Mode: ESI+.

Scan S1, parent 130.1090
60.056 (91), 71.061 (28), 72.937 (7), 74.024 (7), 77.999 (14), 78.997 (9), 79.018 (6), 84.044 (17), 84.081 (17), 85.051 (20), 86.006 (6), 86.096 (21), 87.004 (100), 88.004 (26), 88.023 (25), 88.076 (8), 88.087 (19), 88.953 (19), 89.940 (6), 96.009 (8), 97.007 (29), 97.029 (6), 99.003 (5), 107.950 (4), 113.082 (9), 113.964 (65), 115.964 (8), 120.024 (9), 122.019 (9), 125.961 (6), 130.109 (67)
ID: Likely formula C4H11N5 ([M+H]+, ion C4H12N5+). Much of the strong signal is not assigned to this ion. It comes off at 222 s.

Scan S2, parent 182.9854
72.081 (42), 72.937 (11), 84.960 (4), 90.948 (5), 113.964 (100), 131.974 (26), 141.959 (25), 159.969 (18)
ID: Reads as iron adduct ion (FeC5H7N2O2+). Estimated probability 0.82. It comes off at 198 s.

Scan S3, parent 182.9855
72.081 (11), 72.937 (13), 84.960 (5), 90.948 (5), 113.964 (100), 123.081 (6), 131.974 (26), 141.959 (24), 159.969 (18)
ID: Reads as inorganic or metal-containing ion. Estimated probability 0.80. It comes off at 208 s.

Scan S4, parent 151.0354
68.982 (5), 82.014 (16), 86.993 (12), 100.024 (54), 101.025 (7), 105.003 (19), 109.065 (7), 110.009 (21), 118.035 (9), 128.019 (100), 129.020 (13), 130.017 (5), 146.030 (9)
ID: Reads as magnesium adduct ion (MgC5H7N2O2+). Estimated probability 0.79. It comes off at 220 s.

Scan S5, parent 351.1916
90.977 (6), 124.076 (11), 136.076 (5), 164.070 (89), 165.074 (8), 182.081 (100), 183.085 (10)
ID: Ion formula probably C18H27N2O5+. Another ion of the same compound would help confirm this. Estimated probability 0.73. It comes off at 201 s.
Fragment ions: m/z 182.081 C9H12NO3+; m/z 164.070 C9H10NO2+; m/z 136.076 C8H10NO+; m/z 124.076 C7H10NO+

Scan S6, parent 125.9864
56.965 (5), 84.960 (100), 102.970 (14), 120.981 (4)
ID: Reads as calcium adduct ion (CaC3H4NO2+). Estimated probability 0.65. It comes off at 226 s.

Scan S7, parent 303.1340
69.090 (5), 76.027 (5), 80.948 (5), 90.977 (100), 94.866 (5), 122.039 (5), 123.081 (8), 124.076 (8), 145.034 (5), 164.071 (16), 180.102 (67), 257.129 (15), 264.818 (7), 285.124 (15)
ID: Ion formula probably C16H19N2O4+. Estimated probability 0.51. It comes off at 198 s.
Fragment ions: m/z 285.124 C16H17N2O3+ (loss of H2O); m/z 257.129 C15H17N2O2+ (loss of CH2O2); m/z 180.102 C10H14NO2+; m/z 164.071 C9H10NO2+; m/z 124.076 C7H10NO+; m/z 123.081 C8H11O+

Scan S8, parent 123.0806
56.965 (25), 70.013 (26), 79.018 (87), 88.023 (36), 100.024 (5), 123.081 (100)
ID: Likely formula C8H10O ([M+H]+, ion C8H11O+). It comes off at 212 s.

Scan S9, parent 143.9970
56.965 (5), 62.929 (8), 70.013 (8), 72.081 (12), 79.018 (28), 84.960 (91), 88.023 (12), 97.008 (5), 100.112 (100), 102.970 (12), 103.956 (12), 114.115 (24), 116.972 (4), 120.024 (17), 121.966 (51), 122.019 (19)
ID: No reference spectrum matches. Formula: undetermined. Fragments with one fitting formula: 79.018 C5H3O+. It comes off at 208 s.

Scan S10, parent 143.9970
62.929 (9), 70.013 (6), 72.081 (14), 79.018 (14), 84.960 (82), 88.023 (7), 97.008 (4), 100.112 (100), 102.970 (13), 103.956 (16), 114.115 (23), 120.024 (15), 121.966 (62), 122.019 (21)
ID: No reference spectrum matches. Formula: undetermined. Fragments with one fitting formula: 79.018 C5H3O+. It comes off at 229 s.

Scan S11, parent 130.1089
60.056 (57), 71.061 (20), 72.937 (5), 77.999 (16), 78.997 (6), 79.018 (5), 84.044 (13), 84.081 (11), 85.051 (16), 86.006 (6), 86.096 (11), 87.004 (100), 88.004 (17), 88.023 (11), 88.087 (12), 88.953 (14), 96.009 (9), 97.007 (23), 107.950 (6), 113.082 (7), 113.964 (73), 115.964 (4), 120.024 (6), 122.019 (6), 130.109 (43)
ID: Likely formula C4H11N5 ([M+H]+, ion C4H12N5+). Much of the strong signal is not assigned to this ion. It comes off at 199 s.

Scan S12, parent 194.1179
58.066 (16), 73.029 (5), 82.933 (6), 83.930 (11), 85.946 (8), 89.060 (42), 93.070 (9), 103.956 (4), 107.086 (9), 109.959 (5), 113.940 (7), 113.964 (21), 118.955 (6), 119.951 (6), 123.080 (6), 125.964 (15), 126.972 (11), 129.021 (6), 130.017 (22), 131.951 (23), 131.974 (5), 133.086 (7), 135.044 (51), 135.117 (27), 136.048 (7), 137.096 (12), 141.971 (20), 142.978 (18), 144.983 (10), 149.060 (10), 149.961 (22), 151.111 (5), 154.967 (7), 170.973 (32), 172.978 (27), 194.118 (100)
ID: Ion formula probably C11H16NO2+. This scan alone may not settle the call. It comes off at 211 s.

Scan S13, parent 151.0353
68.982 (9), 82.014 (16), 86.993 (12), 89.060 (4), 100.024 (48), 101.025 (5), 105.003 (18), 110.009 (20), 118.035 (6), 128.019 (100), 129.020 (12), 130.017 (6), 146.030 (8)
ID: Reads as magnesium adduct ion (MgC5H7N2O2+). Estimated probability 0.79. It comes off at 199 s.

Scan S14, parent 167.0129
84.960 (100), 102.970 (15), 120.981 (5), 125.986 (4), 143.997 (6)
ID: Reads as inorganic or metal-containing ion. Estimated probability 0.80. It comes off at 215 s.

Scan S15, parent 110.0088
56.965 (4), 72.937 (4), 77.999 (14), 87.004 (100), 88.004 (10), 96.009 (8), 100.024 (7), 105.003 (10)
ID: Reads as magnesium adduct ion (MgC3H4NO2+). Estimated probability 0.94. It comes off at 210 s.

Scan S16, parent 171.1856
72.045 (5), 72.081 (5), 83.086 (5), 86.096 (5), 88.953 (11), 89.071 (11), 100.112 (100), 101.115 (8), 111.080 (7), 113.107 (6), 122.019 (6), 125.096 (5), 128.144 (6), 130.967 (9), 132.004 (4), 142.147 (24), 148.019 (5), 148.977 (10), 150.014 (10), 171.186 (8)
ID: Likely formula C10H22N2 ([M+H]+, ion C10H23N2+). Estimated probability 0.87. It comes off at 216 s.
Ranked candidates for C10H22N2 [M+H]+: N,N,N',N'-tetraethylethene-1,2-diamine, CCN(C=CN(CC)CC)CC (17%); other (83%)
Fragment ions: m/z 171.186 C10H23N2+ precursor; m/z 128.144 C8H18N+ (loss of C2H5N); m/z 113.107 C6H13N2+ (loss of C4H10); m/z 100.112 C6H14N+ (loss of C4H9N); m/z 86.096 C5H12N+ (loss of C5H11N); m/z 83.086 C6H11+ (loss of C4H12N2); m/z 72.081 C4H10N+ (loss of C6H13N)

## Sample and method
Source: Homo sapiens
Acquired on: Q Exactive
Study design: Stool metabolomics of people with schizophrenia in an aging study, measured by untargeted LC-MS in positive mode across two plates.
Clinical group: schizophrenia
Material: stool
Method: positive mode, Q Exactive
Study: Schizophrenia and aging study
Keywords: Metabolomics, Stool, LC/MS
Accession: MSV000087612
